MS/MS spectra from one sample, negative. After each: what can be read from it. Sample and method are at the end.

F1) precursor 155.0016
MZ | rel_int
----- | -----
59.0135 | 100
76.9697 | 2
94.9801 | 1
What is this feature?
Ion formula probably C3H7O5S-. The call may need more than this one scan. Elutes at 20.7 min. Collision energy 35.
Possible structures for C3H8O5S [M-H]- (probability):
LLQ, O=S(=O)(O)CC(O)CO (0.45)
2,2-dihydroxypropane-1-sulfonic acid, CC(O)(O)CS(=O)(=O)O (0.03)
other (0.52)
Assigned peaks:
m/z 59.0135 C2H3O2-

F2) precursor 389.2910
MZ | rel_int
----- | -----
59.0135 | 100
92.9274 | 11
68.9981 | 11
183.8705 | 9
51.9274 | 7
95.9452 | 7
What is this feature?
Ion formula probably C21H41O6-. Elutes at 20.6 min. Collision energy 35.
Assigned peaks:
m/z 68.9981 C3HO2-
m/z 59.0135 C2H3O2-

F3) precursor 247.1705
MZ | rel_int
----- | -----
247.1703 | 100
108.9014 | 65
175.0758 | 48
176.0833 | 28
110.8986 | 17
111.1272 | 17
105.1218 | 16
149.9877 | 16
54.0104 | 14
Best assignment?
Ion formula probably C16H23O2-. The spectrum may be mixed. Elutes at 20.7 min. Collision energy 35.

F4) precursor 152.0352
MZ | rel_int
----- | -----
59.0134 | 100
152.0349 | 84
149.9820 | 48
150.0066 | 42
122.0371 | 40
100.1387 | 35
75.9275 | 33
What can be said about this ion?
C7H6NO3-; most likely C7H7NO3 as [M-H]-. No structure assigned. Elutes at 20.7 min. Collision energy 35.

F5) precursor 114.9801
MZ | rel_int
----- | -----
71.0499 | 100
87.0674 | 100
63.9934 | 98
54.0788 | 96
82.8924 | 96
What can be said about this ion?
Ion formula probably CH4ClO4-. This ion alone may not settle the call. Some main peaks are unassigned, so the spectrum may be mixed. The spectrum may be mixed. Elutes at 20.7 min. Collision energy 35.

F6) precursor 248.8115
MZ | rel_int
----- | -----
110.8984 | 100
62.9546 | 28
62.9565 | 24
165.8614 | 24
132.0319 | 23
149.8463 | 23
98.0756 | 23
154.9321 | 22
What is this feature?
Reads as inorganic or metal-containing ion. Elutes at 20.7 min. Collision energy 35.

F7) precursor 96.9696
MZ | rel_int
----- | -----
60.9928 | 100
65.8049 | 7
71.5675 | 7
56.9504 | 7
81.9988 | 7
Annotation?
CH2ClO3-; most likely CH3ClO3 as [M-H]-. No structure assigned. This scan alone may not settle the call. Elutes at 20.7 min. Collision energy 35.
Possible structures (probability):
chloromethanetriol, OC(O)(O)Cl as [M-H]- (0.28)
Carbonic acid, O=C(O)O as [M+Cl]- (0.11)
other (0.61)
Assigned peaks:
m/z 60.9928 CHO3-

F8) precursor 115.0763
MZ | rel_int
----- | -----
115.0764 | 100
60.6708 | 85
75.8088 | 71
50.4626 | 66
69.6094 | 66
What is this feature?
Composition C6H11O2-; not identified further. This scan alone may not settle the call. Some main peaks are unassigned, so the spectrum may be mixed. The spectrum may be mixed. Elutes at 20.7 min. Collision energy 35.

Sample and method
Organism or sample type: Vibrio cholerae
MS platform: Thermo Fusion Orbitrap
Method: hilic neg
Strain: N16961 background
Material: bacterial cells
Sample: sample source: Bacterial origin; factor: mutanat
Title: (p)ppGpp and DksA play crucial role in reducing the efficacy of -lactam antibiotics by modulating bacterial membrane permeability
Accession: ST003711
